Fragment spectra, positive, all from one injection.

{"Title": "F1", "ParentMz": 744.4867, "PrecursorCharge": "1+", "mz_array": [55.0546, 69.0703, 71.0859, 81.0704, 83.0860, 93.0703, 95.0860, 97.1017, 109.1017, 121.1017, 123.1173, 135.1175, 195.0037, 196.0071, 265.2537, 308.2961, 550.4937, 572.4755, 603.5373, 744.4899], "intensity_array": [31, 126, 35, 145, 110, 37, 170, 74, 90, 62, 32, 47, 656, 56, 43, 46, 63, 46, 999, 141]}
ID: Composition C38H73NaO10P+; not identified further. What was isolated is the M+1 isotope of that ion. The spectrum may be mixed. RT = 640 s CE 35.

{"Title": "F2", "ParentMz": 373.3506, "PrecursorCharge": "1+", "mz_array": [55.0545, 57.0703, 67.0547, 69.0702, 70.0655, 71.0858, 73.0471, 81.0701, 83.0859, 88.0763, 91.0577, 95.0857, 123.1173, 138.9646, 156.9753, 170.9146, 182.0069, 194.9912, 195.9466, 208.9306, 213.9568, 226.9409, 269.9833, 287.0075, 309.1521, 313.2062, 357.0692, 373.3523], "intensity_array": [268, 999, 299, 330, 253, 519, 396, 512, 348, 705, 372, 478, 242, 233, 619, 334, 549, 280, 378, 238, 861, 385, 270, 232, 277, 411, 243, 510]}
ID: Composition C22H46NO3+; not identified further. What was isolated is the M+1 isotope of that ion. The spectrum may be mixed. RT = 640 s CE 35.

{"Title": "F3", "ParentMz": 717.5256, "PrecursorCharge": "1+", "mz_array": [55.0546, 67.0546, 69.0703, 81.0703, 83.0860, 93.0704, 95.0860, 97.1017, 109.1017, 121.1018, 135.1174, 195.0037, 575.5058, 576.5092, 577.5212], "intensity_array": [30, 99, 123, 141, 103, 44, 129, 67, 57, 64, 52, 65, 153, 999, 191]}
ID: Composition C39H75NO8P+; not identified further. What was isolated is the M+1 isotope of that ion. RT = 641 s CE 35.

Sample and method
Sample origin: Vibrio cholerae
MS platform: Thermo Fusion Orbitrap
Material: bacterial cells
Strain: N16961 background
Method: rp pos
Sample: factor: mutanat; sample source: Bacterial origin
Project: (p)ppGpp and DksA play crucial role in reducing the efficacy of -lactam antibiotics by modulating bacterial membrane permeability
